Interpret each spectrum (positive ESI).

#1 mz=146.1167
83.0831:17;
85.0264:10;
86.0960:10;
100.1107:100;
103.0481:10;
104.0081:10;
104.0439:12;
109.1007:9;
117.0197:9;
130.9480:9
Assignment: Ion formula C7H16NO2+; adduct and structure open. Elutes at 46 s.

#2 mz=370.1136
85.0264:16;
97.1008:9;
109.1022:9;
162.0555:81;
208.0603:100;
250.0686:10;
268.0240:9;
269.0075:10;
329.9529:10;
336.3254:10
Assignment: Precursor loses C6H10O5 to 208.0603. Fragments with one fitting formula: 109.1022 C8H13+, 97.1008 C7H13+. Elutes at 68 s.

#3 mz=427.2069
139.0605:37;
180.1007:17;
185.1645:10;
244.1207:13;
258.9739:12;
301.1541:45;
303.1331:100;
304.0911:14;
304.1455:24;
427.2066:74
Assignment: No annotation. Elutes at 177 s.

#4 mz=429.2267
139.0612:100 [C5H7N4O+];
180.1011:29 [C10H14NO2+];
201.1031:10 [C12H13N2O+];
303.1691:72;
304.1466:17 [C19H18N3O+];
305.1254:19 [C14H17N4O4+];
407.2283:9;
422.8588:12;
426.2817:11;
427.2534:10
Assignment: Best ion formula, uncertain: C21H29N6O4+. A better scan would help confirm this. Elutes at 183 s.

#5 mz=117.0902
75.0415:6;
87.0438:4 [C4H7O2+ loss of C2H6];
89.0598:53 [C4H9O2+ loss of C2H4];
93.0380:6;
94.9452:11;
107.0724:6;
117.0901:100 [precursor]
Assignment: Ion C6H13O2+, likely [M+H]+ of C6H12O2; structure open. A better scan would help confirm this. Elutes at 195 s.
Structure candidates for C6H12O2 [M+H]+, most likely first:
hexanoate, CCCCCC(=O)O: 0.19
2-Methylvaleric Acid, CCCC(C)C(=O)O: 0.09
ethyl butanoate, CCCC(=O)OCC: 0.09
Methyl pentanoate, CCCCC(=O)OC: 0.07
2-ethylbutyric acid, CCC(CC)C(=O)O: 0.06
not listed: 0.50

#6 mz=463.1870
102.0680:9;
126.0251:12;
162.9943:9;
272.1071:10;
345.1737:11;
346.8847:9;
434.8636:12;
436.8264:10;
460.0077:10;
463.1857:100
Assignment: Best ion formula, uncertain: C24H28N2NaO6+. A better scan would help confirm this. Elutes at 207 s.

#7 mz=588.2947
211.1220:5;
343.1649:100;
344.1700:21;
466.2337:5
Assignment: Ion C33H39N4O6+, likely [M+H]+ of C33H38N4O6; structure open. What was isolated is the M+1 isotope of that ion. Elutes at 221 s.

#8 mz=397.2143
138.0887:6;
198.0908:6 [C13H12NO+];
213.1129:9 [C11H17O4+];
254.1138:6;
272.1281:100 [C16H18NO3+];
273.1244:15 [C15H17N2O3+];
273.1614:6 [C16H21N2O2+];
314.0711:6;
379.1356:7;
387.8734:6
Assignment: Best ion formula, uncertain: C23H29N2O4+. Elutes at 228 s.

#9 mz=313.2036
85.0295:15 [C4H5O2+];
95.0486:11 [C6H7O+];
146.0997:9;
149.0602:100 [C9H9O2+];
231.0520:9;
253.1405:14;
253.1659:10;
266.9451:9;
303.1637:11;
313.2000:38 [precursor]
Assignment: Best ion formula, uncertain: C17H29O5+. A better scan would help confirm this. Elutes at 240 s.
Structure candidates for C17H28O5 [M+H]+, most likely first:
Arteether, CCOC1OC2OC3(C)CCC4C(C)CCC(C1C)C24OO3: 0.18
7-O-methylkoninginin D, CCCCCCC(O)C1CC(OC)C2=C(O1)C(O)CCC2=O: 0.03
not listed: 0.79

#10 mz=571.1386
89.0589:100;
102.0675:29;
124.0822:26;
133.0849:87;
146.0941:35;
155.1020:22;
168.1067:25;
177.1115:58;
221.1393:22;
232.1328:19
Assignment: Fragments with one fitting formula: 89.0589 C4H9O2+. Often a marker: 89.0589 (polyethylene glycol unit); isomers are possible. Elutes at 249 s.

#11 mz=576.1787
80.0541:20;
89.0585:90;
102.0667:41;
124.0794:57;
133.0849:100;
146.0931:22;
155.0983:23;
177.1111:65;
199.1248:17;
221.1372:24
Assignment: Fragments with one fitting formula: 89.0585 C4H9O2+. Often a marker: 89.0585 (polyethylene glycol unit); isomers are possible. Elutes at 257 s.

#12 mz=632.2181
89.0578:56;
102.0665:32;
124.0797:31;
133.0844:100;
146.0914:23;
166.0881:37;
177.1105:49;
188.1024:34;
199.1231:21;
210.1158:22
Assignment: Fragments with one fitting formula: 146.0914 C5H12N3O2+. Elutes at 259 s.

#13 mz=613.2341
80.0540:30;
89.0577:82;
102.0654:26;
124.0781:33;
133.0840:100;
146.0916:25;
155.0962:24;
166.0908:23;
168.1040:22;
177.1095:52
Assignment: Fragments with one fitting formula: 146.0916 C5H12N3O2+, 102.0654 C3H8N3O+. Elutes at 264 s.

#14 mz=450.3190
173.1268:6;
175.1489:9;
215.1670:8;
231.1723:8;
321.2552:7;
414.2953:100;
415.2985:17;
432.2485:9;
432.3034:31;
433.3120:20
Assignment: Best ion formula, uncertain: C26H44NO5+. Elutes at 283 s.

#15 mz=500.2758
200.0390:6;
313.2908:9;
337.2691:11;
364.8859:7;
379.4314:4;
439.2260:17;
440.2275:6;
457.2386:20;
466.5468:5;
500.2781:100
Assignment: Best ion formula, uncertain: C23H44NNaO7P+. A better scan would help confirm this. Elutes at 345 s.

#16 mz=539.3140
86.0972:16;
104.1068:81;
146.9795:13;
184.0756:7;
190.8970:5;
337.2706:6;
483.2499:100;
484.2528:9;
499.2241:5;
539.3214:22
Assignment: Precursor loses C4H8 to 483.2499. Fragments with one fitting formula: 104.1068 C5H14NO+, 86.0972 C5H12N+. Often a marker: 104.1068 (choline); isomers are possible. Elutes at 353 s.

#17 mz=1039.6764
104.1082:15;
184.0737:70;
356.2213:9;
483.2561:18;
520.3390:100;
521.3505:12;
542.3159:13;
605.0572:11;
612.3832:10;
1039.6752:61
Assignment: Ion formula C52H101N2O14P2+; adduct and structure open. Another ion of the same compound would help confirm this. Elutes at 353 s.

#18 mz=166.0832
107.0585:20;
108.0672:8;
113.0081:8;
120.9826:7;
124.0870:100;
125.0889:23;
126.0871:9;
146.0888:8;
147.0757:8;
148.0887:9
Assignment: Unknown. Elutes at 459 s.

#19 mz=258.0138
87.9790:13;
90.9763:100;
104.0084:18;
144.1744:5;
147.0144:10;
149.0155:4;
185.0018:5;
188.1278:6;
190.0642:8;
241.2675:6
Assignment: Likely inorganic or metal-containing ion. Elutes at 556 s.

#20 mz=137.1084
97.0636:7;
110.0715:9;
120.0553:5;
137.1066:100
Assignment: Best ion formula, uncertain: C8H13N2+. A better scan would help confirm this. Elutes at 565 s.

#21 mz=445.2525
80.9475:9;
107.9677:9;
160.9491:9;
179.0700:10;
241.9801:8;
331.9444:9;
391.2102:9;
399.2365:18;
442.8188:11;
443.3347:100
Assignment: Unassigned. Elutes at 566 s.

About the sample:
Sample origin: Homo sapiens
Mass spectrometer: impact
Preparation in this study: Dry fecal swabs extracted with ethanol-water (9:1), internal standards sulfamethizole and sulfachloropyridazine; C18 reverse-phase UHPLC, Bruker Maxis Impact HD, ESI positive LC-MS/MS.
Run details: material: feces; method: C18 reverse phase, ESI positive, Maxis Impact HD; clinical group: healthy; extract: ethanol-water (9:1); time: day 6
Dataset: Malawi Legume Study
